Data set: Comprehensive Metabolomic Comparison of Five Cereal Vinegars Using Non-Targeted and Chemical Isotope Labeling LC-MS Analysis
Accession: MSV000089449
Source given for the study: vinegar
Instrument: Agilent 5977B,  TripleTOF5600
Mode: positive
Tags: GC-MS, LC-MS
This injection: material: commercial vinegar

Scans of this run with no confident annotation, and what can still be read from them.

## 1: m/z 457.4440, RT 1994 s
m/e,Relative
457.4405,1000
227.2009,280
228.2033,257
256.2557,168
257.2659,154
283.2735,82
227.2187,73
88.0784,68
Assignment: Best ion formula, uncertain: C28H58NO3+. The selected precursor is its M+1 isotope peak.

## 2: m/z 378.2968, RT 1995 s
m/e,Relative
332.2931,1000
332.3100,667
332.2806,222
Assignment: Best ion formula, uncertain: C21H41NNaO3+. (p = 0.72).
Peaks: 332.2931 C20H39NNaO+

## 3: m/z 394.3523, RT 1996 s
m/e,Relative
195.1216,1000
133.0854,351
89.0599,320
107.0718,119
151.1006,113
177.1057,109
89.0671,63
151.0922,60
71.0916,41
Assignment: Best ion formula, uncertain: C21H48NO5+. This spectrum alone may not be enough to confirm it.

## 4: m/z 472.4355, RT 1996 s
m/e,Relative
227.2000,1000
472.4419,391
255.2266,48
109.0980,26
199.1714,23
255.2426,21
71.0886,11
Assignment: Tentatively 2-dodecanoyloxyethyl tetradecanoate, CCCCCCCCCCCCCC(=O)OCCOC(=O)CCCCCCCCCCC or a related isomer (C28H54O4, [M+NH4]+). Class: Fatty Acyls. (p = 0.53).
Chance of each structure for C28H54O4 [M+NH4]+: 0.53 2-dodecanoyloxyethyl tetradecanoate, CCCCCCCCCCCCCC(=O)OCCOC(=O)CCCCCCCCCCC | 0.47 something else
Peaks: 472.4419 C28H58NO4+ (precursor) | 227.2000 C14H27O2+

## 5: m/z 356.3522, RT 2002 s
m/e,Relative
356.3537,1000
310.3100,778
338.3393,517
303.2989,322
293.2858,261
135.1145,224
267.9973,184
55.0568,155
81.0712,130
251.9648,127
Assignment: Likely formula C22H45NO2 ([M+H]+, ion C22H46NO2+).

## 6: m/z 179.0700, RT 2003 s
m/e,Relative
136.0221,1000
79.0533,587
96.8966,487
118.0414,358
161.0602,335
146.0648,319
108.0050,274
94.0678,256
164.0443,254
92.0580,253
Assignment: Likely formula C10H10O3 ([M+H]+, ion C10H11O3+). Much of the strong signal is not assigned to this ion.

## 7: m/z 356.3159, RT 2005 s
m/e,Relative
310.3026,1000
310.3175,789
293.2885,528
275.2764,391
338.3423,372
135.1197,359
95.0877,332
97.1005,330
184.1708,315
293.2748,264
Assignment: Ion formula C21H42NO3+; adduct and structure open. Much of the strong signal is not assigned to this ion.

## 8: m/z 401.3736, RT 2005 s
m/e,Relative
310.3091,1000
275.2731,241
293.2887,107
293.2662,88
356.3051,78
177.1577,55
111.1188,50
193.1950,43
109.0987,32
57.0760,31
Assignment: Best ion formula, uncertain: C23H49N2O3+. (p = 0.83).
Peaks: 310.3091 C20H40NO+ | 275.2731 C20H35+ | 193.1950 C14H25+

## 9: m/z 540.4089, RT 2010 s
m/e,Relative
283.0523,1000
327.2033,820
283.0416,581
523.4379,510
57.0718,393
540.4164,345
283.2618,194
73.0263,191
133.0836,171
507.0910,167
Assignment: Best ion formula, uncertain: C27H58NO9+. This spectrum alone may not be enough to confirm it.

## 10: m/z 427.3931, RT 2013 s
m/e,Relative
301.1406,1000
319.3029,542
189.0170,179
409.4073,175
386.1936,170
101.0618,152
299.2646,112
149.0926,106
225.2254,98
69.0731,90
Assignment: Best ion formula, uncertain: C30H51O+.

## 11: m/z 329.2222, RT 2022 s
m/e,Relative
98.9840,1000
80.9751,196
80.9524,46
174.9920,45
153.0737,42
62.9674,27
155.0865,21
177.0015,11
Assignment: Ion formula C16H35NaO3P+; adduct and structure open. Another ion of the same compound would help confirm this.

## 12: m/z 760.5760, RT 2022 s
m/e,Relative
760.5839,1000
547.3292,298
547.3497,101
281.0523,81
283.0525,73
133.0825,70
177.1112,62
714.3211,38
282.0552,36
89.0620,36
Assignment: Best ion formula, uncertain: C38H82NO13+. This spectrum alone may not be enough to confirm it.

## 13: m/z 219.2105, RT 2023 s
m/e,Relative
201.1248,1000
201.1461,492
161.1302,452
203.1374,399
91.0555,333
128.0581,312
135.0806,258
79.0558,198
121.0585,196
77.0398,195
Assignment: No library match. Formula: undetermined. Low-mass fragments fit 91.0555 C7H7+, 77.0398 C6H5+.

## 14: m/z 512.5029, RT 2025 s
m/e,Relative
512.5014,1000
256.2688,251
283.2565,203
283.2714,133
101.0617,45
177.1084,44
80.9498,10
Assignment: Best ion formula, uncertain: C32H66NO3+.

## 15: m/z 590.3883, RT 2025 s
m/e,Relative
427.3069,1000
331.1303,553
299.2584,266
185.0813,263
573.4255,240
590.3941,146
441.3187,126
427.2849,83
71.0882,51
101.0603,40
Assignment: Best ion formula, uncertain: C30H56NO10+. A better scan would help confirm this. (p = 0.65).
Peaks: 590.3941 C30H56NO10+ (precursor) | 441.3187 C25H45O6+ | 427.3069 C24H43O6+ | 427.2849 C27H39O4+ | 299.2584 C18H35O3+ | 185.0813 C9H13O4+ | 101.0603 C5H9O2+
